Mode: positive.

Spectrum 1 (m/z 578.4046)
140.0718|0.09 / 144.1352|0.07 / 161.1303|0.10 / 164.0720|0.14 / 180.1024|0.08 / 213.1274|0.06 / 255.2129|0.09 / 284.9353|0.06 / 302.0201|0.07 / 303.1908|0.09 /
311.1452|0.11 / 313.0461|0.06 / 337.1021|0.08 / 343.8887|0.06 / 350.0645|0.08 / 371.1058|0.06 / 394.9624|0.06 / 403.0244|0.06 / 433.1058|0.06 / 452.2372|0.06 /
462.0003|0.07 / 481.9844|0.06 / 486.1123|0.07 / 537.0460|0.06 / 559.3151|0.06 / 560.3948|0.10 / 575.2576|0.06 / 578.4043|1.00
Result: Tentative composition C33H56NO7+. A better scan would help confirm this. RT = 209 s

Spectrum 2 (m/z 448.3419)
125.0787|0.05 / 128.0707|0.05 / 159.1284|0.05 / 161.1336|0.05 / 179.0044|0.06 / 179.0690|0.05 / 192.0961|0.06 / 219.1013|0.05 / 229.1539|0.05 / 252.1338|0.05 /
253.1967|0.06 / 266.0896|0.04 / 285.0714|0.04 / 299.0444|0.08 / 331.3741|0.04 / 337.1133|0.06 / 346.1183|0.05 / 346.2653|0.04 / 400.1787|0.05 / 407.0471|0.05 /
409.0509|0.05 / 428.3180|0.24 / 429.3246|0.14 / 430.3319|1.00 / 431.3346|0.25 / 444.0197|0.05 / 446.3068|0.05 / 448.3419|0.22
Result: Tentative composition C27H46NO4+. Likely class: Steroids and steroid derivatives. RT = 209 s.
Peak formulas, by exact mass: 448.3419: precursor | 430.3319: C27H44NO3+ | 219.1013: C13H15O3+ | 179.0690: C10H11O3+ | 128.0707: C6H10NO2+

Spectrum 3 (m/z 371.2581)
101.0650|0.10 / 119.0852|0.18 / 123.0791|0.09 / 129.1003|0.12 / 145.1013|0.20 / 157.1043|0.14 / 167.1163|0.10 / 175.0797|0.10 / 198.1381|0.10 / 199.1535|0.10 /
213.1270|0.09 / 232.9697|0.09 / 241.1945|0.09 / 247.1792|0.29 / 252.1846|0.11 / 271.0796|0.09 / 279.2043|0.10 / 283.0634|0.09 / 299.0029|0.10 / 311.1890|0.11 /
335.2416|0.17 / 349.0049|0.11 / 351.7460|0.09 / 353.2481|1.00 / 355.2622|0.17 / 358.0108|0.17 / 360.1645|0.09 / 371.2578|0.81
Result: Neutral losses: H2O to 353.2481. Small ions: 145.1013 C11H13+, 119.0852 C9H11+. Formula: undetermined. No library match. RT = 216 s

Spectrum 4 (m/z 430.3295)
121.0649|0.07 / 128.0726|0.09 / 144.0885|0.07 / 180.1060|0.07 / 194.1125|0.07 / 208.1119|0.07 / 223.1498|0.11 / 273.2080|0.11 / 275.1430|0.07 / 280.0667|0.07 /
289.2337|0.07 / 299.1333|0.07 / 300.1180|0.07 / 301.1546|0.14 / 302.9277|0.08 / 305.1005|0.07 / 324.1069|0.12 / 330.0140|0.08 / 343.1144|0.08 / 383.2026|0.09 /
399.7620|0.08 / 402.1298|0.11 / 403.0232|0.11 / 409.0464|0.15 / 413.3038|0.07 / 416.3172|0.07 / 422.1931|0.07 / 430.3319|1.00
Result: Tentative composition C27H44NO3+. A better scan would help confirm this. RT = 218 s

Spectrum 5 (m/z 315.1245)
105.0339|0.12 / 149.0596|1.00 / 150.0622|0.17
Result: Likely Diethylene glycol dibenzoate, O=C(OCCOCCOC(=O)c1ccccc1)c1ccccc1 (C18H18O5, [M+H]+). RT = 223 s.
Peak formulas, by exact mass: 149.0596: C9H9O2+ (*CCOC(=O)c1ccccc1) | 105.0339: C7H5O+ benzoyl
Ranked candidates for C18H18O5 [M+H]+: Diethylene glycol dibenzoate, O=C(OCCOCCOC(=O)c1ccccc1)c1ccccc1 84% | other 16%

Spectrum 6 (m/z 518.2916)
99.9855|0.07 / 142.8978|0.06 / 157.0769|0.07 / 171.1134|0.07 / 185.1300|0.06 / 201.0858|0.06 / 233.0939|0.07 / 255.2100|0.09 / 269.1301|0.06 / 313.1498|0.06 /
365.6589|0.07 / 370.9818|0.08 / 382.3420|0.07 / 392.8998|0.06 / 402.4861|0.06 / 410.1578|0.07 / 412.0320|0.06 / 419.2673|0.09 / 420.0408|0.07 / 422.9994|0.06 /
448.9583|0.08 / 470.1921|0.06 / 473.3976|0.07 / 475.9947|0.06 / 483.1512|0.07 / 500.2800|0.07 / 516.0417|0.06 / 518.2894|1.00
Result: Ion formula C27H45NNaO5S+; adduct and structure open. This ion alone may not settle the call. RT = 227 s

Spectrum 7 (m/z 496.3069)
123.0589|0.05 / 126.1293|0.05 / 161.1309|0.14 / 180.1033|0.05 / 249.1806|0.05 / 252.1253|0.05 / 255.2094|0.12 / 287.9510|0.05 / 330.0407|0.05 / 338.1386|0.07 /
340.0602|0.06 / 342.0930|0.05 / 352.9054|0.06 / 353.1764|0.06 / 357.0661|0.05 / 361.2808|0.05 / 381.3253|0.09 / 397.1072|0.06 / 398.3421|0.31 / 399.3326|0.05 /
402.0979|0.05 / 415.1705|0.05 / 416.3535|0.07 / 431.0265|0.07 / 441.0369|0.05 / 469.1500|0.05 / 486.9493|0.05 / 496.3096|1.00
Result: Tentative composition C27H46NO5S+. A better scan would help confirm this. RT = 229 s

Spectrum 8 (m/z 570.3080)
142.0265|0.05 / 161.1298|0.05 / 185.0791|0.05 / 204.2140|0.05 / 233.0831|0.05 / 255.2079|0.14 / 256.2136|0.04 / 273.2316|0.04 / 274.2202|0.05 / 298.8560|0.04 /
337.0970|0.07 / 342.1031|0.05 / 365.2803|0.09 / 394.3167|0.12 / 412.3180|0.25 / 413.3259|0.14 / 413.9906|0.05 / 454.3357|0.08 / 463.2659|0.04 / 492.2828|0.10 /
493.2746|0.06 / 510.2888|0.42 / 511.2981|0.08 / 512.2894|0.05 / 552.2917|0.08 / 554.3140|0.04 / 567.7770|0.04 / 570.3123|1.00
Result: Tentative composition C29H48NO8S+. A better scan would help confirm this. RT = 230 s.
Peak formulas, by exact mass: 570.3123: precursor | 510.2888: C27H44NO6S+ | 493.2746: C27H41O8+ | 463.2659: C26H39O7+ | 454.3357: C26H48NO3S+ | 412.3180: C27H42NO2+ | 365.2803: C26H37O+ | 274.2202: C15H32NOS+ | 233.0831: C10H17O4S+ | 185.0791: C9H13O4+

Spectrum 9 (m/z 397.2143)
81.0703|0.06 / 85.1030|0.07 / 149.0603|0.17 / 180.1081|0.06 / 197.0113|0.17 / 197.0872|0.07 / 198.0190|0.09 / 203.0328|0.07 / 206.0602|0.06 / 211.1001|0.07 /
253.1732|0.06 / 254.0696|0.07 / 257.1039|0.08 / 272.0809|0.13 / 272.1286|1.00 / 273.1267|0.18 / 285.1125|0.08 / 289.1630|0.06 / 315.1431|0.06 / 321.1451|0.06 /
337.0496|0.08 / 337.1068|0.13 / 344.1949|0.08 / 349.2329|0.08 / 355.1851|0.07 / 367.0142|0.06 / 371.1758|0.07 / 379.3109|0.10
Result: C23H29N2O4+; most likely C23H28N2O4 as [M+H]+. No structure assigned. A better scan would help confirm this. RT = 230 s.
Peak formulas, by exact mass: 285.1125: C17H17O4+ | 273.1267: C20H17O+ | 272.1286: C16H18NO3+ | 206.0602: C14H8NO+ | 203.0328: C11H7O4+ | 149.0603: C9H9O2+ | 81.0703: C6H9+

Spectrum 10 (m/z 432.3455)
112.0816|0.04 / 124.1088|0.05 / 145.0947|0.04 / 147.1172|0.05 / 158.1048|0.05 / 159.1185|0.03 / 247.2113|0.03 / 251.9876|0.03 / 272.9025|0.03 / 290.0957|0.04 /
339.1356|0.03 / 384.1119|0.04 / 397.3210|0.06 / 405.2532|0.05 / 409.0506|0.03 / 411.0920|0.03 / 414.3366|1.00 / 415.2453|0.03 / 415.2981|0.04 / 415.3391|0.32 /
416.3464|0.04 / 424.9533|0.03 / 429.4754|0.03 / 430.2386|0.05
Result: Tentative composition C27H46NO3+. RT = 235 s.
Peak formulas, by exact mass: 414.3366: C27H44NO2+ | 147.1172: C11H15+

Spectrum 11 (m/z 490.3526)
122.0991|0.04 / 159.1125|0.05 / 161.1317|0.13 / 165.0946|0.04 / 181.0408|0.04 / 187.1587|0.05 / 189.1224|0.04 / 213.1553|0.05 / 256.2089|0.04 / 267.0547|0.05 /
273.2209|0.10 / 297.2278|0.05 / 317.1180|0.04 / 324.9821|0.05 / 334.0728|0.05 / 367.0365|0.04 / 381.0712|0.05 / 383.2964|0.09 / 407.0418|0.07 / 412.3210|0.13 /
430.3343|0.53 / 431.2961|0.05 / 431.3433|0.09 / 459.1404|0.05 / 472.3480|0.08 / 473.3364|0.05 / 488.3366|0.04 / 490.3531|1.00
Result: Tentative composition C29H48NO5+. RT = 244 s

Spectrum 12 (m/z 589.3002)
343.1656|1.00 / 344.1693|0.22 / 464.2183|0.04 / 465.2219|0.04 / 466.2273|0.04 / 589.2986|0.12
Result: Tentatively C=CC1=C(C)C(CC2=NC(=Cc3[nH]c(CC4NC(=O)C(C)=C4CC)c(C)c3CCC(=O)O)C(CCC(=O)O)=C2C)NC1=O (C33H40N4O6, [M+H]+). A better scan would help confirm this. RT = 245 s.
Peak formulas, by exact mass: 589.2986: precursor | 343.1656: C19H23N2O4+
Ranked candidates for C33H40N4O6 [M+H]+: C=CC1=C(C)C(CC2=NC(=Cc3[nH]c(CC4NC(=O)C(C)=C4CC)c(C)c3CCC(=O)O)C(CCC(=O)O)=C2C)NC1=O 53% | other 47%

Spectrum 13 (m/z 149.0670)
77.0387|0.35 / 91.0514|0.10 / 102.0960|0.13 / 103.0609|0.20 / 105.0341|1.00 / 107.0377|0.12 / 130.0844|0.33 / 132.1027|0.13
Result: Neutral losses: CH2O2 to 103.0609. Formula: undetermined. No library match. RT = 246 s

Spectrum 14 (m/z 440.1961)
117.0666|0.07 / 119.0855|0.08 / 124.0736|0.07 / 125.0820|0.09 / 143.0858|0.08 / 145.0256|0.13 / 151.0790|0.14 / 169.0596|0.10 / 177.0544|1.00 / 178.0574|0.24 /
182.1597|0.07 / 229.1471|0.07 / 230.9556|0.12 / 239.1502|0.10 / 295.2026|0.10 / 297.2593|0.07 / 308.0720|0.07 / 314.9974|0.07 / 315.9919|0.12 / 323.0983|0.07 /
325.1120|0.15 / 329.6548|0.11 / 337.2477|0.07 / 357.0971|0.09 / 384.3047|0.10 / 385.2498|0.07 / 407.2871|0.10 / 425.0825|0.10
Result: Small ions: 143.0858 C11H11+, 119.0855 C9H11+. Formula: undetermined. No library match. RT = 247 s

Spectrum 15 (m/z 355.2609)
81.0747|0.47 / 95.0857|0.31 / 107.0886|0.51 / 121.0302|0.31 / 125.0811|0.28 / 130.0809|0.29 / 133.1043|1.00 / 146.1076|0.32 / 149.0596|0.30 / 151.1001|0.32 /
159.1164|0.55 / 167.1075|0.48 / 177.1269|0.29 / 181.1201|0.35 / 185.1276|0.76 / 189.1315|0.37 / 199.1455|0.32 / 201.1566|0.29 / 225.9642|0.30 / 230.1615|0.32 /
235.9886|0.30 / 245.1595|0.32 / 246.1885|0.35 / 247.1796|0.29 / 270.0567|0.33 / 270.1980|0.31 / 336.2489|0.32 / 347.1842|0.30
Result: Small ions: 167.1075 C10H15O2+, 159.1164 C12H15+, 95.0857 C7H11+. Formula: undetermined. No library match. RT = 249 s

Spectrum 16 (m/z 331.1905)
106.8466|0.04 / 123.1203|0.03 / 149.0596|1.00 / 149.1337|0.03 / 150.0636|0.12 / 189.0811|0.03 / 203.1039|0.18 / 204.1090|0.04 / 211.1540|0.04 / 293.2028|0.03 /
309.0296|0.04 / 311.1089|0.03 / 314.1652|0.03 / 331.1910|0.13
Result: Ion formula C20H27O4+; adduct and structure open. A better scan would help confirm this. RT = 252 s.
Peak formulas, by exact mass: 331.1910: precursor | 149.0596: C9H9O2+

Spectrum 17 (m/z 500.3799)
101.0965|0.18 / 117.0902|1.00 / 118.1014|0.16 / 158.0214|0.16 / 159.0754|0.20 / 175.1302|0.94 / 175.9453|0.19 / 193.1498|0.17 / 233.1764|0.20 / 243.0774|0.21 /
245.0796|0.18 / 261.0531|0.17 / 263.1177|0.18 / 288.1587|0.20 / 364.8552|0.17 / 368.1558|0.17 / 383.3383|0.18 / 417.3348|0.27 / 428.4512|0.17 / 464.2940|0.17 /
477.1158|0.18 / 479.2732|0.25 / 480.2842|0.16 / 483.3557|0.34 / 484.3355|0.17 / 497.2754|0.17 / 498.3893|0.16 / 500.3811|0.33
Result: Tentatively PPG (8), CC(O)COC(C)COC(C)COC(C)COC(C)COC(C)COC(C)COC(C)CO (C24H50O9, [M+NH4]+). Much of the strong signal is not assigned to this ion. RT = 254 s

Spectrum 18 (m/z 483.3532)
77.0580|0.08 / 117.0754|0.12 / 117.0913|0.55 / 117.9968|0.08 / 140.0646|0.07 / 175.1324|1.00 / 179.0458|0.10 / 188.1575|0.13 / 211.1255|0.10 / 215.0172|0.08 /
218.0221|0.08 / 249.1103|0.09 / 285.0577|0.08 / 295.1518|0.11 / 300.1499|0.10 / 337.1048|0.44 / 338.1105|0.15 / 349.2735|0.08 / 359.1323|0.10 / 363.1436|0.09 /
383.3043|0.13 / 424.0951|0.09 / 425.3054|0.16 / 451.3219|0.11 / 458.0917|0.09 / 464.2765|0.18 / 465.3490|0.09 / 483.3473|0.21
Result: Likely PPG (8), CC(O)COC(C)COC(C)COC(C)COC(C)COC(C)COC(C)COC(C)CO (C24H50O9, [M+H]+). Likely class: Organooxygen compounds. RT = 255 s.
Peak formulas, by exact mass: 483.3473: precursor | 451.3219: C23H47O8+ | 349.2735: C22H37O3+ | 175.1324: C9H19O3+ | 117.0913: C6H13O2+
Ranked candidates for C24H50O9 [M+H]+: PPG (8), CC(O)COC(C)COC(C)COC(C)COC(C)COC(C)COC(C)COC(C)CO 79% | other 21%

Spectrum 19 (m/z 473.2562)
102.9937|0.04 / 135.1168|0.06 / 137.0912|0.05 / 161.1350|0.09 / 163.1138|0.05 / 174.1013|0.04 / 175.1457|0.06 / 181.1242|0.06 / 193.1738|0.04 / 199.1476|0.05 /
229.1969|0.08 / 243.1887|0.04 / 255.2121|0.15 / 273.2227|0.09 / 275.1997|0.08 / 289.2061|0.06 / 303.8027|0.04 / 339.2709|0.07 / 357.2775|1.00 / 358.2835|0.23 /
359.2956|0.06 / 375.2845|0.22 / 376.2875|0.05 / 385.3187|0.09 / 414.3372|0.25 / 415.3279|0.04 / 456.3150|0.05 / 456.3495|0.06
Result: C24H41O7S+; most likely C24H40O7S as [M+H]+. No structure assigned. Much of the strong signal is not assigned to this ion. RT = 262 s

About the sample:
Source: Homo sapiens
Acquired on: impact
Material: feces
Clinical group: healthy
Extract: ethanol-water (9:1)
Method: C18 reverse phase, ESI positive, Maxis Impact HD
Time: day 12
Title: Malawi Legume Study
Repository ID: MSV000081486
